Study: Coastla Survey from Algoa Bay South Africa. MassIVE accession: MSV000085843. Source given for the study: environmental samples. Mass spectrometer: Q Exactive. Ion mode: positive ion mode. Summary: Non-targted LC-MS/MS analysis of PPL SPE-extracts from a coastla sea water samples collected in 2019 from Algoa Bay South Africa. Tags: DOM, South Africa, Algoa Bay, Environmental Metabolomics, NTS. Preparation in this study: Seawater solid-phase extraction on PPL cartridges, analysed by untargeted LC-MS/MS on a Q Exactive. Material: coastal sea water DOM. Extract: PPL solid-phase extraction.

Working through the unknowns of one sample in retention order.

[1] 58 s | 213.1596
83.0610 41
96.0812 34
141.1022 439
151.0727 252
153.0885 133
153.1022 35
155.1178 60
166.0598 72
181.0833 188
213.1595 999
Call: Tentative composition C11H21N2O2+. Another ion of the same compound would help confirm this.

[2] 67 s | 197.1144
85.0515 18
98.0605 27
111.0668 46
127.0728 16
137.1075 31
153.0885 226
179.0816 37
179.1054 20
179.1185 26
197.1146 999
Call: Likely formula C7H12N6O ([M+H]+, ion C7H13N6O+).
Peak assignments: m/z 197.1146 C7H13N6O+ (precursor); m/z 111.0668 C4H7N4+ (loss of C3H6N2O)
Possible structures for C7H12N6O [M+H]+ (probability): 6-morpholin-4-yl-1,3,5-triazine-2,4-diamine, Nc1nc(N)nc(N2CCOCC2)n1 0.14; other 0.86

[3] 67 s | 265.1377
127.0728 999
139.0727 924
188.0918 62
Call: Tentative composition C13H18N3O3+. The selected precursor is its M+1 isotope peak.

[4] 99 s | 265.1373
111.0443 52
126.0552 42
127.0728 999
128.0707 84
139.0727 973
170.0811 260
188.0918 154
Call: No annotation.

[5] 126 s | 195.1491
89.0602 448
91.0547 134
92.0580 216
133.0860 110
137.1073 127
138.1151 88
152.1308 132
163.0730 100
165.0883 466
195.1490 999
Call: Tentative composition C11H19N2O+. The call may need more than this one scan.

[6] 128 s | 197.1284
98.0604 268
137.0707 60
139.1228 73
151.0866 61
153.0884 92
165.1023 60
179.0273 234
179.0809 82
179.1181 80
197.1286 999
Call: Likely formula C10H16N2O2 ([M+H]+, ion C10H17N2O2+).
Peak assignments: m/z 197.1286 C10H17N2O2+ (precursor); m/z 179.1181 C10H15N2O+ (loss of H2O); m/z 165.1023 C9H13N2O+ (loss of CH4O); m/z 151.0866 C8H11N2O+ (loss of C2H6O); m/z 139.1228 C8H15N2+ (loss of C2H2O2); m/z 137.0707 C7H9N2O+ (loss of C3H8O); m/z 98.0604 C5H8NO+ (loss of C5H9NO)

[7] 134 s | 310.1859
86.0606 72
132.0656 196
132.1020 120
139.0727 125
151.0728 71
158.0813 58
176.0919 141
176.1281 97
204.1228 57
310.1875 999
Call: By mass alone: 132.1020 C6H14NO2+, 132.0656 C5H10NO3+, 86.0606 C4H8NO+.

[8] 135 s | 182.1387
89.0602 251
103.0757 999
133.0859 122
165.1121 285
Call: Likely Triethylene glycol monomethyl ether, COCCOCCOCCO (C7H16O4, [M+NH4]+). Class: Organooxygen compounds.
Peak assignments: m/z 165.1121 C7H17O4+ (loss of NH3); m/z 133.0859 C6H13O3+ (loss of CH7NO); m/z 103.0757 C5H11O2+ from *CCOCCOC; m/z 89.0602 C4H9O2+ (loss of C3H11NO2)
Possible structures for C7H16O4 [M+NH4]+ (probability): Triethylene glycol monomethyl ether, COCCOCCOCCO 0.80; other 0.20
